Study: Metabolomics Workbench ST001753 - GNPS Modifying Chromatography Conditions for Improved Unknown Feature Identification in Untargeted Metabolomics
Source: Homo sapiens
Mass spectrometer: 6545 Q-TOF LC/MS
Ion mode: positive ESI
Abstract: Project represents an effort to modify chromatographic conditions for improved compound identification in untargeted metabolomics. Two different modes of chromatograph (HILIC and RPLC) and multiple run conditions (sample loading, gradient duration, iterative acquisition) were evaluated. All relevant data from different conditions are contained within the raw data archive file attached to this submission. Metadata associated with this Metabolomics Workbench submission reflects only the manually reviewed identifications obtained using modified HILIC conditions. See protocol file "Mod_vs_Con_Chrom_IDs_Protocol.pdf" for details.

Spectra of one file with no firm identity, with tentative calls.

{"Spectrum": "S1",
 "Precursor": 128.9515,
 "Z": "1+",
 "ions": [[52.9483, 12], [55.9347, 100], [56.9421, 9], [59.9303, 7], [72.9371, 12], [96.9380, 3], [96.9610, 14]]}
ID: Likely inorganic or metal-containing ion. Estimated probability 0.80.

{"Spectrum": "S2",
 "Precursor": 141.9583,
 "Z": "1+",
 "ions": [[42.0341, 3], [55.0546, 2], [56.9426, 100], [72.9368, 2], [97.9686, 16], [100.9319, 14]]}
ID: Likely inorganic or metal-containing ion. Estimated probability 0.80.

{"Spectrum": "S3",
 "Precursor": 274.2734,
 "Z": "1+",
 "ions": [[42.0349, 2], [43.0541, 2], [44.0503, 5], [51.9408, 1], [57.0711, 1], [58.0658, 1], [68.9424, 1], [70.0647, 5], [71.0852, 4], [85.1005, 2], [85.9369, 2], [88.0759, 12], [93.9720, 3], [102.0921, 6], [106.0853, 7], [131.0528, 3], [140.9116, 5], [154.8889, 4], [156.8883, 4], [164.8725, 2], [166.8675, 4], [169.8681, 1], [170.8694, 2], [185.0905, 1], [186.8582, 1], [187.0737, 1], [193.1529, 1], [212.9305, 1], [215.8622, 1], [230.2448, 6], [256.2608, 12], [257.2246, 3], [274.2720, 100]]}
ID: [M+H]+ of C16H35NO2; a weak lead is Lauryldiethanolamine, CCCCCCCCCCCCN(CCO)CCO or something close to it.
